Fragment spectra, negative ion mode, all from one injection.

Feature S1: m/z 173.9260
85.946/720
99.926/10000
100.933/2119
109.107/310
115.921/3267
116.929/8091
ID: Reads as inorganic or metal-containing ion. Retention time: 14.7 min. Energy setting: 40.

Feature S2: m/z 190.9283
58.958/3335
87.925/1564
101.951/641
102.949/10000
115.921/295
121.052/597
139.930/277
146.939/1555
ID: Reads as inorganic or metal-containing ion. Retention time: 14.7 min. Energy setting: 40.

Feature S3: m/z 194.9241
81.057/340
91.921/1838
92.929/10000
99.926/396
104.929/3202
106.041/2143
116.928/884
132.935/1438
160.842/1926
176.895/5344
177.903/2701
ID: Reads as inorganic or metal-containing ion. Retention time: 14.8 min. Energy setting: 40.

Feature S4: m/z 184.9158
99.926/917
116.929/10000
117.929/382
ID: Reads as inorganic or metal-containing ion. Retention time: 14.8 min. Energy setting: 40.

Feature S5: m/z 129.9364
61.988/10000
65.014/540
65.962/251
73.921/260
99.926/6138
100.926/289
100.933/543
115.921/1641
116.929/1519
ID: Reads as inorganic or metal-containing ion. Retention time: 14.8 min. Energy setting: 40.

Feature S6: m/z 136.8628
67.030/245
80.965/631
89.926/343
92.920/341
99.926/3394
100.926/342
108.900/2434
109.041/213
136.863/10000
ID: Reads as inorganic or metal-containing ion. The spectrum may be mixed. Retention time: 14.8 min. Energy setting: 40.

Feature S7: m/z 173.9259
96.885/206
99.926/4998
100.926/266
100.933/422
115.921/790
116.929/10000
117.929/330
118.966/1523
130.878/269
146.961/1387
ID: Reads as inorganic or metal-containing ion. Retention time: 14.8 min. Energy setting: 40.

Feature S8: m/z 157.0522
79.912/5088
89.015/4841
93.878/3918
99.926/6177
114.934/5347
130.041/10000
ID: Tentative composition C8H5N4-. This scan alone may not settle the call. Much of the strong signal is not assigned to this ion. Retention time: 14.8 min. Energy setting: 40.

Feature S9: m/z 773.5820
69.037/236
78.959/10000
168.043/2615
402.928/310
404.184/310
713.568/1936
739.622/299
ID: Tentatively the lipid SM 36:2;O2 (C41H81N2O6P, [M+HCOO]-). Retention time: 14.9 min. Energy setting: 40.
Peak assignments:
  78.959 O3P-
  168.043 C4H11NO4P-

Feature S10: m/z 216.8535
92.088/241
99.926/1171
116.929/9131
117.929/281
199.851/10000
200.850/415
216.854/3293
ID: Reads as inorganic or metal-containing ion. Retention time: 14.9 min. Energy setting: 40.

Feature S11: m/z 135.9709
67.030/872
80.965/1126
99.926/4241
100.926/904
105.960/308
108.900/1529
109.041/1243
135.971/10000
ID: Likely formula C2H3NO4S ([M-H]-, ion C2H2NO4S-). Retention time: 14.9 min. Energy setting: 40.

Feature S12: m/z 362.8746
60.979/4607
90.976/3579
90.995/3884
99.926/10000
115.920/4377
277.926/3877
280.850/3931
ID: Reads as inorganic or metal-containing ion. Retention time: 14.9 min. Energy setting: 40.

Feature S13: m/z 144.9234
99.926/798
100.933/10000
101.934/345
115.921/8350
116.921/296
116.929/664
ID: Reads as inorganic or metal-containing ion. Retention time: 14.9 min. Energy setting: 40.

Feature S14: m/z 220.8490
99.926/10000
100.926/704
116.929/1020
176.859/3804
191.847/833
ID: Reads as inorganic or metal-containing ion. Retention time: 14.9 min. Energy setting: 40.

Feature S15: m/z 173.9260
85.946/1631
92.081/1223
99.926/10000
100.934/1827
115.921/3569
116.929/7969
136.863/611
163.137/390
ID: Reads as inorganic or metal-containing ion. Retention time: 14.9 min. Energy setting: 40.

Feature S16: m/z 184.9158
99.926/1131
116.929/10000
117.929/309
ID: Reads as inorganic or metal-containing ion. Retention time: 14.9 min. Energy setting: 40.

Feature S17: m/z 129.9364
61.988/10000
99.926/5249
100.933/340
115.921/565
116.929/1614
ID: Reads as inorganic or metal-containing ion. Retention time: 15.0 min. Energy setting: 40.

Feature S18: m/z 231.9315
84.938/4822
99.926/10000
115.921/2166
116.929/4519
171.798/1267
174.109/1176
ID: Reads as inorganic or metal-containing ion. Retention time: 15.0 min. Energy setting: 40.

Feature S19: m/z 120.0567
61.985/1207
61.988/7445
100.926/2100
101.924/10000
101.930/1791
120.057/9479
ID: Reads as inorganic or metal-containing ion. This scan alone may not settle the call. The spectrum may be mixed. Retention time: 15.0 min. Energy setting: 40.

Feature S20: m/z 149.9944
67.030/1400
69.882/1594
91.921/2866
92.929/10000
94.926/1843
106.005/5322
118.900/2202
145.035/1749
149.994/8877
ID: Reads as inorganic or metal-containing ion. Retention time: 15.0 min. Energy setting: 40.

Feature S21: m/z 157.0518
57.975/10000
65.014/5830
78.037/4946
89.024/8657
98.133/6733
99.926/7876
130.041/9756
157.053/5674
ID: Tentative composition C8H5N4-. This scan alone may not settle the call. Much of the strong signal is not assigned to this ion. Retention time: 15.0 min. Energy setting: 40.

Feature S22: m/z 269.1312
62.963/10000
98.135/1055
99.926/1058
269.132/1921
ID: Likely formula C14H23O3P ([M-H]-, ion C14H22O3P-). Retention time: 15.0 min. Energy setting: 40.

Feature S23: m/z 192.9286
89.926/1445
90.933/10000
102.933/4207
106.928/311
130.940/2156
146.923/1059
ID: Reads as inorganic or metal-containing ion. Retention time: 15.1 min. Energy setting: 40.

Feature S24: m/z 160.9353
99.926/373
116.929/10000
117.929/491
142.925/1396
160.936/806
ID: Reads as inorganic or metal-containing ion. Retention time: 15.1 min. Energy setting: 40.

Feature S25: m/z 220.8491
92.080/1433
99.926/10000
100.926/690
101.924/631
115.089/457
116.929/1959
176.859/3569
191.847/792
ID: Reads as inorganic or metal-containing ion. Retention time: 15.1 min. Energy setting: 40.

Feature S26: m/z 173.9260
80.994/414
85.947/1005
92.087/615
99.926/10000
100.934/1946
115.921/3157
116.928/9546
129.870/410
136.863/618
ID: Reads as inorganic or metal-containing ion. Retention time: 15.1 min. Energy setting: 40.

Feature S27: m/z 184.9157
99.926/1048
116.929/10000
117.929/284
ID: Reads as inorganic or metal-containing ion. Retention time: 15.1 min. Energy setting: 40.

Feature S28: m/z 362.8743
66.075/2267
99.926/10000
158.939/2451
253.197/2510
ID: Reads as inorganic or metal-containing ion. Retention time: 15.1 min. Energy setting: 40.

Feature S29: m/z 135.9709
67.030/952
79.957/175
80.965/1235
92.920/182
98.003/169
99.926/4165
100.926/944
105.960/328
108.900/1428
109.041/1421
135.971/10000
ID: Likely formula C2H3NO4S ([M-H]-, ion C2H2NO4S-). The spectrum may be mixed. Retention time: 15.1 min. Energy setting: 40.

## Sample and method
Species: Canis lupus familiaris
MS platform: Thermo Q Exactive Orbitrap
Preparation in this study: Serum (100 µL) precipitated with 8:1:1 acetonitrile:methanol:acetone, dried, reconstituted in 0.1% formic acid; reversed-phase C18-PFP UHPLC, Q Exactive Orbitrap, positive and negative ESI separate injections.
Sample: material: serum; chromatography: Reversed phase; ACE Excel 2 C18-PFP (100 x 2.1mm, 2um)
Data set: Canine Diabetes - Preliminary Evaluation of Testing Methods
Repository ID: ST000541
